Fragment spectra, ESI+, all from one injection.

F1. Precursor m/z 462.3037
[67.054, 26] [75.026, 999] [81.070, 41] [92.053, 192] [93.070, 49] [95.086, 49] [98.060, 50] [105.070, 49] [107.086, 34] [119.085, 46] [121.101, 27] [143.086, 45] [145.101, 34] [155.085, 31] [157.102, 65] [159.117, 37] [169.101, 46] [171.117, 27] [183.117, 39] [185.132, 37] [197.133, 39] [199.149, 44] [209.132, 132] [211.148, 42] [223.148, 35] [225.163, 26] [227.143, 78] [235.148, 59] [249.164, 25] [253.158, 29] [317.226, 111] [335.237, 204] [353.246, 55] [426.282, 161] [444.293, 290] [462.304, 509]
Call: Best ion formula, uncertain: C27H44NO3S+. Estimated probability 0.51. Retention 5.9 min.
Peak formulas, by exact mass: 462.304 C27H44NO3S+ precursor; 444.293 C27H42NO2S+ loss of H2O; 426.282 C27H40NOS+ loss of 2 H2O; 353.246 C24H33O2+; 335.237 C24H31O+; 317.226 C24H29+; 235.148 C18H19+; 227.143 C16H19O+; 211.148 C16H19+; 209.132 C16H17+; 199.149 C15H19+; 169.101 C13H13+; 157.102 C12H13+; 143.086 C11H11+; 119.085 C9H11+; 105.070 C8H9+; 98.060 C5H8NO+; 95.086 C7H11+; 93.070 C7H9+; 92.053 C3H10NS+; 81.070 C6H9+; 75.026 C3H7S+

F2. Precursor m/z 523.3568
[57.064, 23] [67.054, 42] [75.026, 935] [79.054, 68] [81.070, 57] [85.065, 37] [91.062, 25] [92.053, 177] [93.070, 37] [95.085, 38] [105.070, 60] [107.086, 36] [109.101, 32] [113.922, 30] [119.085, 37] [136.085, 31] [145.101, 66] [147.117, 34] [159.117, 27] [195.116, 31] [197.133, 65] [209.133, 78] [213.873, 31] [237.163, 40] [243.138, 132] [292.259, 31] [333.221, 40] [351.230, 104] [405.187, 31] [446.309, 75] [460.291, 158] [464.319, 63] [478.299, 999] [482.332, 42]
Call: Best ion formula, uncertain: C29H51N2O4S+. This ion alone may not settle the call. Estimated probability 0.75. Retention 5.9 min.
Peak formulas, by exact mass: 478.299 C27H44NO4S+ loss of C2H7N; 464.319 C27H46NO3S+ loss of C2H5NO; 446.309 C27H44NO2S+ loss of C2H7NO2; 351.230 C16H35N2O4S+; 333.221 C16H33N2O3S+; 243.138 C16H19O2+; 209.133 C16H17+; 197.133 C15H17+; 145.101 C11H13+; 105.070 C8H9+; 92.053 C3H10NS+; 81.070 C6H9+; 79.054 C6H7+; 75.026 C3H7S+; 67.054 C5H7+

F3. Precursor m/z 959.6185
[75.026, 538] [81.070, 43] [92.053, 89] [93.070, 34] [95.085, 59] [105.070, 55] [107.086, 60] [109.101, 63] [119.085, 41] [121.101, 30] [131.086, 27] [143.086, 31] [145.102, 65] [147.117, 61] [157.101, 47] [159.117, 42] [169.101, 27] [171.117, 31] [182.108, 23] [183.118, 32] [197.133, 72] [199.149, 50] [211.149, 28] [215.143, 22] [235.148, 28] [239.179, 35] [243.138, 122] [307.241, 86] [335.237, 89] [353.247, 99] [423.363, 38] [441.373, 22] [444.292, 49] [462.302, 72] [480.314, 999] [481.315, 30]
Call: Best ion formula, uncertain: C54H91N2O8S2+. Estimated probability 0.90. Retention 6.0 min.
Peak formulas, by exact mass: 480.314 C27H46NO4S+; 462.302 C27H44NO3S+; 444.292 C27H42NO2S+; 243.138 C16H19O2+; 199.149 C15H19+; 197.133 C15H17+; 159.117 C12H15+; 157.101 C12H13+; 147.117 C11H15+; 145.102 C11H13+; 119.085 C9H11+; 109.101 C8H13+; 107.086 C8H11+; 105.070 C8H9+; 95.085 C7H11+; 92.053 C3H10NS+; 81.070 C6H9+; 75.026 C3H7S+

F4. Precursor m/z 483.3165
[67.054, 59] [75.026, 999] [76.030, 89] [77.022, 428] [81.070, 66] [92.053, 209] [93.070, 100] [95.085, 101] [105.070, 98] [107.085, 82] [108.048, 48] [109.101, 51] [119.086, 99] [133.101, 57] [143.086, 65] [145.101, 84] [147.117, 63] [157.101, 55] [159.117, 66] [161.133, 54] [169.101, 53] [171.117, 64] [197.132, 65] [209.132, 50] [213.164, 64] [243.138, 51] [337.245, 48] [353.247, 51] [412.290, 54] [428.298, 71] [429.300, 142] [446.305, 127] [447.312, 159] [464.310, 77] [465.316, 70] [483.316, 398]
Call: Fragments with one fitting formula: 171.117 C13H15+, 169.101 C13H13+, 161.133 C12H17+, 159.117 C12H15+, 157.101 C12H13+, 147.117 C11H15+, 145.101 C11H13+, 143.086 C11H11+, 133.101 C10H13+, 119.086 C9H11+, 109.101 C8H13+, 107.085 C8H11+, 105.070 C8H9+, 95.085 C7H11+, 93.070 C7H9+, 81.070 C6H9+, 67.054 C5H7+. Retention 6.0 min.

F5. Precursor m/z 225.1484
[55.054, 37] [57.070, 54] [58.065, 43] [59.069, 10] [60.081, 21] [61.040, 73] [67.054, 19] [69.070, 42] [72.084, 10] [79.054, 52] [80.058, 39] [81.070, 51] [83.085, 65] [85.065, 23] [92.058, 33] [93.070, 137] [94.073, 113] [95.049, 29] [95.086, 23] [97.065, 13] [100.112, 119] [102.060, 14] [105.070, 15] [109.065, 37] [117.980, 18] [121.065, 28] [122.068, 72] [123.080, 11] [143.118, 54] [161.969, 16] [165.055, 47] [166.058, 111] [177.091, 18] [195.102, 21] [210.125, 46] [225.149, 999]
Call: Ion C13H21O3+, likely [M+H]+ of C13H20O3; structure open. Retention 6.0 min.

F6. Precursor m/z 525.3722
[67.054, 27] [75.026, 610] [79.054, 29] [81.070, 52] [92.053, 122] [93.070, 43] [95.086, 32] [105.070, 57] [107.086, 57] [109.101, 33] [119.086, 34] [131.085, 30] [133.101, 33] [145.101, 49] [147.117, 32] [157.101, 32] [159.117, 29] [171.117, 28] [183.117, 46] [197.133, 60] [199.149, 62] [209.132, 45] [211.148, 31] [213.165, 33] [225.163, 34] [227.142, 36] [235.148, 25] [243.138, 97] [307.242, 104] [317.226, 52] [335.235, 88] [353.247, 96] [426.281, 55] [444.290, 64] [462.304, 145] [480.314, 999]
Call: Formula candidates: C29H53N2O4S+, score 0.74. Under C29H53N2O4S+: peaks explained: 480.314 C27H46NO4S+, 462.304 C27H44NO3S+, 353.247 C16H37N2O4S+, 317.226 C16H33N2O2S+, 307.242 C15H35N2O2S+, 243.138 C16H19O2+, 199.149 C15H19+, 197.133 C15H17+, 183.117 C14H15+, 145.101 C11H13+, 107.086 C8H11+, 105.070 C8H9+, 93.070 C7H9+, 92.053 C3H10NS+, 81.070 C6H9+, 75.026 C3H7S+. Neutral losses: C2H7N to 480.314. Retention 6.0 min.

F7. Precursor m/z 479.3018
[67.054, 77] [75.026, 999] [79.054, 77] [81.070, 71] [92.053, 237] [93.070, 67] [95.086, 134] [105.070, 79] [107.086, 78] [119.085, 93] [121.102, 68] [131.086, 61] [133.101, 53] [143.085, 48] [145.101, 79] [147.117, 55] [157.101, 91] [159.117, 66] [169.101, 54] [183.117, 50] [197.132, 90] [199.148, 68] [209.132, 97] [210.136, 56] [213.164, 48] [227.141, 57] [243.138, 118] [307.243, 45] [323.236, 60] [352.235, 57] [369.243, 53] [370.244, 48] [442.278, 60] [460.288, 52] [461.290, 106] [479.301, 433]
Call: Ion C27H44NO4S+, likely [M+H]+ of C27H43NO4S; structure open. The selected precursor is its M+1 isotope peak. Estimated probability 0.85. Retention 6.0 min.

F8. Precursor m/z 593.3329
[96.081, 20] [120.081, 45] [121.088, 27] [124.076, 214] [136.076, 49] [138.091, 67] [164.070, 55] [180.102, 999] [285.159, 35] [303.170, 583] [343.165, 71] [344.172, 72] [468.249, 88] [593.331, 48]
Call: [M+H]+ of C33H44N4O6, probably Urobilinogen, CCC1=C(C)C(Cc2[nH]c(Cc3[nH]c(CC4NC(=O)C(C)=C4CC)c(C)c3CCC(=O)O)c(CCC(=O)O)c2C)NC1=O. Estimated probability 0.71. Retention 6.0 min.
Structure candidates for C33H44N4O6 [M+H]+, most likely first: Urobilinogen, CCC1=C(C)C(Cc2[nH]c(Cc3[nH]c(CC4NC(=O)C(C)=C4CC)c(C)c3CCC(=O)O)c(CCC(=O)O)c2C)NC1=O 0.71; CCC1=C(C)C(Cc2[nH]c(Cc3[nH]c(CC4NC(=O)C(CC)=C4C)c(C)c3CCC(=O)O)c(CCC(=O)O)c2C)NC1=O 0.06; other 0.23
Peak formulas, by exact mass: 593.331 C33H45N4O6+ precursor; 468.249 C26H34N3O5+; 343.165 C19H23N2O4+; 303.170 C17H23N2O3+; 180.102 C10H14NO2+; 164.070 C9H10NO2+; 138.091 C8H12NO+; 136.076 C8H10NO+; 124.076 C7H10NO+; 120.081 C8H10N+

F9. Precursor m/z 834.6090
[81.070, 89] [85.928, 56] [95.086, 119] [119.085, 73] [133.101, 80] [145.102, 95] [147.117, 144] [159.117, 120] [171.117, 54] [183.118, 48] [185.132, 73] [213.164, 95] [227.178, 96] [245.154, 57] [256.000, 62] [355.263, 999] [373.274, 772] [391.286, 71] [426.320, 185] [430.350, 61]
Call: [2M+NH4]+ of C24H40O5; best candidate, uncertain: cholic acid, CC(CCC(=O)O)C1CCC2C3C(O)CC4CC(O)CCC4(C)C3CC(O)C12C. Likely class: Steroids and steroid derivatives. This ion alone may not settle the call. Estimated probability 0.53. Retention 6.1 min.
Peak formulas, by exact mass: 373.274 C24H37O3+; 355.263 C24H35O2+; 245.154 C16H21O2+; 227.178 C17H23+; 213.164 C16H21+; 185.132 C14H17+; 183.118 C14H15+; 171.117 C13H15+; 159.117 C12H15+; 147.117 C11H15+; 145.102 C11H13+; 133.101 C10H13+; 119.085 C9H11+; 95.086 C7H11+; 81.070 C6H9+

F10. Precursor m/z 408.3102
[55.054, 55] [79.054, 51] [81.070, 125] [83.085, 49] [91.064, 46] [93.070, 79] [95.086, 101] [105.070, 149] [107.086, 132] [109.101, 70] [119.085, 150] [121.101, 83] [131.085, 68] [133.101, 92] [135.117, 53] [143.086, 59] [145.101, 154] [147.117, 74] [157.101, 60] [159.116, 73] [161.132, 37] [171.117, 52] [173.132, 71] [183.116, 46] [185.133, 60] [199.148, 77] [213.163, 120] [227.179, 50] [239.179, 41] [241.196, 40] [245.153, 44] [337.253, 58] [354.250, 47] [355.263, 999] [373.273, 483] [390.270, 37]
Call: Tentatively 7alpha-hydroxy-3-oxo-5beta-cholan-24-oate, CC(CCC(=O)O)C1CCC2C3C(O)CC4CC(=O)CCC4(C)C3CCC12C or a related isomer (C24H38O4, [M+NH4]+). Estimated probability 0.66. Retention 6.2 min.
Structure candidates for C24H38O4 [M+NH4]+, most likely first: Apocholic acid, CC(CCC(=O)O)C1CCC2=C3CCC4CC(O)CCC4(C)C3CC(O)C21C 0.30; 7alpha-hydroxy-3-oxo-5beta-cholan-24-oate, CC(CCC(=O)O)C1CCC2C3C(O)CC4CC(=O)CCC4(C)C3CCC12C 0.12; other 0.58
Peak formulas, by exact mass: 373.273 C24H37O3+ loss of H2O + NH3; 355.263 C24H35O2+ loss of 2 H2O + NH3; 337.253 C24H33O+ loss of H9NO3; 213.163 C16H21+; 199.148 C15H19+; 185.133 C14H17+; 173.132 C13H17+; 171.117 C13H15+; 159.116 C12H15+; 157.101 C12H13+; 147.117 C11H15+; 145.101 C11H13+; 143.086 C11H11+; 135.117 C10H15+; 133.101 C10H13+; 131.085 C10H11+; 121.101 C9H13+; 119.085 C9H11+; 109.101 C8H13+; 107.086 C8H11+; 105.070 C8H9+; 95.086 C7H11+; 93.070 C7H9+; 83.085 C6H11+; 81.070 C6H9+; 79.054 C6H7+; 55.054 C4H7+

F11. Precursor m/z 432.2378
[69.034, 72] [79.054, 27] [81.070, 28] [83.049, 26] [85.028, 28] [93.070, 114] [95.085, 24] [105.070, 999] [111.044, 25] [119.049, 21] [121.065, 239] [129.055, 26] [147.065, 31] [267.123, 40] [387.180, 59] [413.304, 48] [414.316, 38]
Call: Best ion formula, uncertain: C24H34NO6+. Estimated probability 0.85. Retention 6.2 min.
Peak formulas, by exact mass: 387.180 C22H27O6+ loss of C2H7N; 267.123 C14H19O5+; 121.065 C8H9O+; 105.070 C8H9+; 93.070 C7H9+; 69.034 C4H5O+

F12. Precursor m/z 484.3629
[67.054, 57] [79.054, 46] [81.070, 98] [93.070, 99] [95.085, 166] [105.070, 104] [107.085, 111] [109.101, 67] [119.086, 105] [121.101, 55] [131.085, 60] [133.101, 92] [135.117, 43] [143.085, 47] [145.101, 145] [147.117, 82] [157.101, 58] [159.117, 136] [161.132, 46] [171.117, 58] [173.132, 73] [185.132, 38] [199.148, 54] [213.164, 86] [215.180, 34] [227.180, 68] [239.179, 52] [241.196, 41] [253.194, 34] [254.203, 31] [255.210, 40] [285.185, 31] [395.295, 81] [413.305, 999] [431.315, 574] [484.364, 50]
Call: Ion C27H50NO6+, likely [M+NH4]+ of C27H46O6; structure open. Estimated probability 0.98. Retention 6.2 min.
Structure candidates for C27H46O6 [M+NH4]+, most likely first: CC(CCC(O)C(C)C(=O)O)C1CCC2C3C(O)CC4CC(O)CCC4(C)C3CC(O)C12C 0.16; CC(CCCC(CO)C(=O)O)C1CCC2C3C(O)CC4CC(O)CCC4(C)C3CC(O)C12C 0.15; CC(CC(O)CC(C)C1CCC2C3C(O)CC4CC(O)CCC4(C)C3CC(O)C12C)C(=O)O 0.09; CC(CCCC(C)C1CCC2C3C(O)C(O)C4CC(O)CCC4(C)C3CC(O)C12C)C(=O)O 0.04; CC(CCC(O)C(C)C1CCC2C3C(O)CC4CC(O)CCC4(C)C3CC(O)C12C)C(=O)O 0.03; other 0.53
Peak formulas, by exact mass: 484.364 C27H50NO6+ precursor; 431.315 C27H43O4+ loss of 2 H2O + NH3; 413.305 C27H41O3+ loss of H9NO3; 395.295 C27H39O2+ loss of H11NO4; 241.196 C18H25+; 239.179 C18H23+; 227.180 C17H23+; 213.164 C16H21+; 199.148 C15H19+; 173.132 C13H17+; 171.117 C13H15+; 161.132 C12H17+; 159.117 C12H15+; 157.101 C12H13+; 147.117 C11H15+; 145.101 C11H13+; 143.085 C11H11+; 135.117 C10H15+; 133.101 C10H13+; 131.085 C10H11+; 121.101 C9H13+; 119.086 C9H11+; 109.101 C8H13+; 107.085 C8H11+; 105.070 C8H9+; 95.085 C7H11+; 93.070 C7H9+; 81.070 C6H9+; 79.054 C6H7+; 67.054 C5H7+

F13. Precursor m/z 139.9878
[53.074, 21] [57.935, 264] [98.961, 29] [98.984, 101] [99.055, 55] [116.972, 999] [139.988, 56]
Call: Likely inorganic or metal-containing ion. A better scan would help confirm this. Estimated probability 0.78. Retention 6.2 min.

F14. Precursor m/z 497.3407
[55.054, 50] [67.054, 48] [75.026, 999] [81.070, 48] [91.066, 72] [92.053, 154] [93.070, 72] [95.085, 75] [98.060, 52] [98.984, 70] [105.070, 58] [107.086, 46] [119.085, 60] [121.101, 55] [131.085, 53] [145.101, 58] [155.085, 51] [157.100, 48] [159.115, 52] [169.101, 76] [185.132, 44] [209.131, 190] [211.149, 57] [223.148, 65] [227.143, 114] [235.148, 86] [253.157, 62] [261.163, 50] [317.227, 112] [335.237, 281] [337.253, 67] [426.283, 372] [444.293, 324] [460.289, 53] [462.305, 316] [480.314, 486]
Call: [M+NH4]+ of C27H45NO4S, probably CSCCNC(=O)CCC(C)C1CCC2C3C(=O)CC4CC(O)CCC4(C)C3CC(O)C12C. Estimated probability 0.74. Retention 6.2 min.
Structure candidates for C27H45NO4S [M+NH4]+, most likely first: CSCCNC(=O)CCC(C)C1CCC2C3C(=O)CC4CC(O)CCC4(C)C3CC(O)C12C 0.74; other 0.26
Peak formulas, by exact mass: 480.314 C27H46NO4S+ loss of NH3; 462.305 C27H44NO3S+ loss of H2O + NH3; 444.293 C27H42NO2S+ loss of 2 H2O + NH3; 426.283 C27H40NOS+ loss of H9NO3; 335.237 C24H31O+; 317.227 C24H29+; 253.157 C10H25N2O3S+; 227.143 C16H19O+; 211.149 C16H19+; 209.131 C8H21N2O2S+; 185.132 C14H17+; 169.101 C13H13+; 157.100 C12H13+; 155.085 C12H11+; 145.101 C11H13+; 131.085 C10H11+; 121.101 C9H13+; 119.085 C9H11+; 107.086 C8H11+; 105.070 C8H9+; 98.060 C5H8NO+; 95.085 C7H11+; 93.070 C7H9+; 92.053 C3H10NS+; 81.070 C6H9+; 75.026 C3H7S+; 67.054 C5H7+; 55.054 C4H7+

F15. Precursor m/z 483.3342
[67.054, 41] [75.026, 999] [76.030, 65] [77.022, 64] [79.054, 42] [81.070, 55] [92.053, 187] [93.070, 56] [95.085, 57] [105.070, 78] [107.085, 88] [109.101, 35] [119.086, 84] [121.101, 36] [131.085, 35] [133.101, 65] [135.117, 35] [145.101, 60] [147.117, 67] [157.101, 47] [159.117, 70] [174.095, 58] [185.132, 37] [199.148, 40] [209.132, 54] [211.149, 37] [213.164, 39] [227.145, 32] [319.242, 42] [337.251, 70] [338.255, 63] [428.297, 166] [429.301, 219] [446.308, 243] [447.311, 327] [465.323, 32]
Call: Best ion formula, uncertain: C27H48NO4S+. The selected precursor is its M+1 isotope peak. Estimated probability 0.68. Retention 6.2 min.

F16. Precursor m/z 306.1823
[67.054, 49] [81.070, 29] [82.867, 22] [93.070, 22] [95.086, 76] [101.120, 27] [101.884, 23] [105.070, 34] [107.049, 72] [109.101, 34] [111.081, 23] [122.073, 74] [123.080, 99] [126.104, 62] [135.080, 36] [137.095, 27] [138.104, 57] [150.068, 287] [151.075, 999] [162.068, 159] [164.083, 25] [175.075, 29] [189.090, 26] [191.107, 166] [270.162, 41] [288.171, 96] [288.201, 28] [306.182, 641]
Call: Fragments with one fitting formula: 151.075 C9H11O2+, 123.080 C8H11O+, 107.049 C7H7O+, 95.086 C7H11+. Retention 6.3 min.

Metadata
Organism: Mus musculus
Acquired on: Q Exactive
Sample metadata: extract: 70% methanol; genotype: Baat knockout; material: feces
Project: BAAT knockout mouse metabolome
